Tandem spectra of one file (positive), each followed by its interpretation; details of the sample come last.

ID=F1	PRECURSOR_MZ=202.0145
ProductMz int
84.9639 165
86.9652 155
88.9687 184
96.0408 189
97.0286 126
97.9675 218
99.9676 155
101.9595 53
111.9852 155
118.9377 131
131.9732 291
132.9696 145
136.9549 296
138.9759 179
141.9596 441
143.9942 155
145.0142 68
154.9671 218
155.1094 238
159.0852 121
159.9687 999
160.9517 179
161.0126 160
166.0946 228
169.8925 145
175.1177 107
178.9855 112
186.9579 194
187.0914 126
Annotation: Likely inorganic or metal-containing ion. Estimated probability 0.65. Elutes at 1.0 min.

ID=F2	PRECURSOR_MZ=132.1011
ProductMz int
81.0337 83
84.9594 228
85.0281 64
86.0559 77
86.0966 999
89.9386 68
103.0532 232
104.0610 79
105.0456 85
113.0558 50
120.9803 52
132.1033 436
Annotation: [M+H]+ of C6H13NO2; a weak lead is Leucine, CC(C)CC(N)C(=O)O or something close to it. Class: Carboxylic acids and derivatives. This scan alone may not settle the call. Estimated probability 0.54. Elutes at 1.0 min.
Chance of each structure for C6H13NO2 [M+H]+: 0.54 Leucine, CC(C)CC(N)C(=O)O | 0.04 Isoleucine, CCC(C)C(N)C(=O)O | 0.42 none of these
Peaks: 86.0966 = C5H12N+ (CH2O2 lost)

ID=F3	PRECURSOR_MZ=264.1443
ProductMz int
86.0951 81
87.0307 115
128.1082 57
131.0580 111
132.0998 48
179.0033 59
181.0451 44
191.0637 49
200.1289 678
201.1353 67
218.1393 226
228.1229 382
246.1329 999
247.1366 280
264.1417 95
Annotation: The ion is C11H22NO6+. This scan alone may not settle the call. Estimated probability 0.93. Elutes at 1.1 min.
Peaks: 228.1229 = C11H18NO4+ (2 H2O lost) | 246.1329 = C11H20NO5+ (H2O lost) | 264.1417 = precursor

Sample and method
Source: Homo sapiens
MS platform: maXis
Preparation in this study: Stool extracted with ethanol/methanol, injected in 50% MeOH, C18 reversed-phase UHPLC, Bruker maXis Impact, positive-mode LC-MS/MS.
Recent antibiotic use: <1 month
Extract: ethanol extraction
Material: stool
Study: CMI - UVA Fecal Metabolomics 10.11.2018
MassIVE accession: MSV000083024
